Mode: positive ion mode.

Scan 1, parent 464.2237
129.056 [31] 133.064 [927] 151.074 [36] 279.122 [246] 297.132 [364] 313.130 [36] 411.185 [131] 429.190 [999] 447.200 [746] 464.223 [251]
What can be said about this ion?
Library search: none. No formula scored well. Retention time: 0.6 min.

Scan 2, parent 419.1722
71.088 [97] 88.112 [40][C5H14N+] 119.047 [815][C6H5N3+•] 119.083 [86] 119.093 [31] 120.088 [79] 120.095 [31] 136.083 [33] 136.939 [50] 137.064 [134] 138.938 [68] 147.061 [35] 149.021 [114] 149.033 [53] 176.874 [95] 265.100 [140][C21H13+] 265.111 [160][C17H15NO2+•] 283.098 [48][C18H11N4+] 283.121 [217][C17H17NO3+•] 320.936 [116] 321.114 [103] 321.151 [77] 337.100 [53] 337.129 [316][C18H17N4O3+] 401.161 [999][C23H21N4O3+] 401.251 [43]
What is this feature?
C23H23N4O4+; most likely C23H22N4O4 as [M+H]+. No structure assigned. Retention time: 0.5 min.
Ranked candidates for C23H22N4O4 [M+H]+: Cc1ccc(C(=O)Nc2ccc3c(c2)nc(C(O)CNC(=O)c2ccco2)n3C)cc1 (in silico) (0.20); not listed (0.80)

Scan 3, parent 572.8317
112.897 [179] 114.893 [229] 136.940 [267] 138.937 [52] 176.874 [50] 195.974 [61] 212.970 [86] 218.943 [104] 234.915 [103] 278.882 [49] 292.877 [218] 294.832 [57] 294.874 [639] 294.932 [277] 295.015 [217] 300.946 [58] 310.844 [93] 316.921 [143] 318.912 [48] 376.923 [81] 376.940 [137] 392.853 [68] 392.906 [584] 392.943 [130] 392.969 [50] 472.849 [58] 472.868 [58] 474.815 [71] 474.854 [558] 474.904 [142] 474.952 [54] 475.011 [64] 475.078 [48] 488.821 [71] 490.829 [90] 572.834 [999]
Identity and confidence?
Likely inorganic or metal-containing ion. Retention time: 0.4 min.

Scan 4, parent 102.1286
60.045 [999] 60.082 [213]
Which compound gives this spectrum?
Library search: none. No formula scored well. Mass differences fit C3H6 to 60.082. Retention time: 0.1 min.

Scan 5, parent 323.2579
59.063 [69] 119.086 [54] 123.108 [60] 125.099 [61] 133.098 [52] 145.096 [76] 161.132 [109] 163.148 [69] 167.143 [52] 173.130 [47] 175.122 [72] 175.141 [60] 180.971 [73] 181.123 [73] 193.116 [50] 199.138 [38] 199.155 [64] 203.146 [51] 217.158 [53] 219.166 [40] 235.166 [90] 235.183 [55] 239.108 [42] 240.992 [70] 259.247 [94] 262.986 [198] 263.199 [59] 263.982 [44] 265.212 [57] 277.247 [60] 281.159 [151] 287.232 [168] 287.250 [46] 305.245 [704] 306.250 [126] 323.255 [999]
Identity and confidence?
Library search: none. No formula scored well. Small ions: 163.148 C12H19+, 161.132 C12H17+, 119.086 C9H11+. Retention time: 1.3 min.

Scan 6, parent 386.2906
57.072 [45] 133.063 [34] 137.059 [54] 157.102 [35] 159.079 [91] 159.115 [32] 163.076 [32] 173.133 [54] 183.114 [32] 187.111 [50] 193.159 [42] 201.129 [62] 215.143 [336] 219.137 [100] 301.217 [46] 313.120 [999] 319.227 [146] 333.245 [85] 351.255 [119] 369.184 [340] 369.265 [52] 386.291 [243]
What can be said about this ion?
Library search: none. No formula scored well. Mass differences fit H2O + NH3 to 351.255. Small ions: 173.133 C13H17+. Retention time: 1.1 min.

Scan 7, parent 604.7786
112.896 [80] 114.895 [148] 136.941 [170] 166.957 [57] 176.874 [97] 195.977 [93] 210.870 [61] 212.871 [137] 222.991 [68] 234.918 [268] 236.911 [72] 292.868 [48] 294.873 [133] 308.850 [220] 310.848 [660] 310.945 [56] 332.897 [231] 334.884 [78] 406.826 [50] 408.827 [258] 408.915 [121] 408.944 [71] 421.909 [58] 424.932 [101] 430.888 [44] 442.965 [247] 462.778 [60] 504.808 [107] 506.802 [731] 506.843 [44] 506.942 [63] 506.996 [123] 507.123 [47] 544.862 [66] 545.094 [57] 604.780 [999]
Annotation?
Likely inorganic or metal-containing ion. Retention time: 0.4 min.

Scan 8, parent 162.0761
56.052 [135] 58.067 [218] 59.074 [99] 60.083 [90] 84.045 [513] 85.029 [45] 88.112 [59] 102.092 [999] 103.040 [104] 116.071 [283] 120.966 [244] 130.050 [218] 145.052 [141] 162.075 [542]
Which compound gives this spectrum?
C6H12NO4+; most likely C6H11NO4 as [M+H]+. No structure assigned. Retention time: 0.4 min.

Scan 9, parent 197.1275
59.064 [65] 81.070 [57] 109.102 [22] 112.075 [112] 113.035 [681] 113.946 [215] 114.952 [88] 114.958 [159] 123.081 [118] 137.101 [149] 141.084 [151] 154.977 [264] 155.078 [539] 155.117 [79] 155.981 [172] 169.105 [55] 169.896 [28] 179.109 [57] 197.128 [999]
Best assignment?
Tentative composition C10H17N2O2+. The call may need more than this one scan. Retention time: 1.1 min.

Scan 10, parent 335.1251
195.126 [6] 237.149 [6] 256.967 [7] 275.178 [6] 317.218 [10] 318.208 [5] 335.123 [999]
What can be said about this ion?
The ion is C19H20NaO4+. Another ion of the same compound would help confirm this. Retention time: 1.1 min.

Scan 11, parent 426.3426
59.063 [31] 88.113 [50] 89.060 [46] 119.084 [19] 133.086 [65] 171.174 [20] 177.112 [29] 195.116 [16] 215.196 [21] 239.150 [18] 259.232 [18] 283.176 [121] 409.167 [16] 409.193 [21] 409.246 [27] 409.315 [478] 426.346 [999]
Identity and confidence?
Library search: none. No formula scored well. Mass differences fit NH3 to 409.315. Small ions: 133.086 C6H13O3+, 89.060 C4H9O2+, 88.113 C5H14N+. Retention time: 1.0 min.

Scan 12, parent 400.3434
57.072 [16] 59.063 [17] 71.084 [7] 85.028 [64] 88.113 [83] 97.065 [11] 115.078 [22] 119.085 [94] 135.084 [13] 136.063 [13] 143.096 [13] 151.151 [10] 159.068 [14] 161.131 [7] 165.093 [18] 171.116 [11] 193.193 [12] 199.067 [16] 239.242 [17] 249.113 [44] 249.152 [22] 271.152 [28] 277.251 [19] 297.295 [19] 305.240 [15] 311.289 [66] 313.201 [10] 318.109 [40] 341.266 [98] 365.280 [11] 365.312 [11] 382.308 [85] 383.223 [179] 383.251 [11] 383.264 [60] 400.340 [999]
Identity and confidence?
Tentative composition C23H46NO4+. Retention time: 1.5 min.

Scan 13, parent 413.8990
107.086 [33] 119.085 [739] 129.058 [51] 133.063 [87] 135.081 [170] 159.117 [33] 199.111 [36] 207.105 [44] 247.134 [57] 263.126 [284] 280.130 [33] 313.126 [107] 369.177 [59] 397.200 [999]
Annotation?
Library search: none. No formula scored well. Small ions: 135.081 C9H11O+, 119.085 C9H11+. Retention time: 0.8 min.

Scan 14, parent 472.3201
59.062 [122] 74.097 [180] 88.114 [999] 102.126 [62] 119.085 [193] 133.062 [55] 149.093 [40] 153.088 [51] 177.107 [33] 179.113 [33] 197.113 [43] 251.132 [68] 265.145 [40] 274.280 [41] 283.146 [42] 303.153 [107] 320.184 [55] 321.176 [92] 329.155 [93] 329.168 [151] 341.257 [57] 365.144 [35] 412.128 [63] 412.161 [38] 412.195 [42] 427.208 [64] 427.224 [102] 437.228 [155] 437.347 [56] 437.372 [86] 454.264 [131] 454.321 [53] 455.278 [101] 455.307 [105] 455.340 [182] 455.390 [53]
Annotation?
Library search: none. No formula scored well. Small ions: 119.085 C9H11+, 74.097 C4H12N+. Retention time: 0.9 min.

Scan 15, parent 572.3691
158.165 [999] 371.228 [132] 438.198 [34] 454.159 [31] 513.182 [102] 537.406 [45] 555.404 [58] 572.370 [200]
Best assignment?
Tentative composition C28H56NNaO7P+. The call may need more than this one scan. Retention time: 0.6 min.

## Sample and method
Organism: Homo sapiens
Treatment: BSA-oleate
Strain: HuH-7_Lok
Dose: 200 µM oleate for 24 h
Medium: delipidated serum DMEM
Material: HuH-7_Lok liver cell line cells
Genotype: vector control
Study: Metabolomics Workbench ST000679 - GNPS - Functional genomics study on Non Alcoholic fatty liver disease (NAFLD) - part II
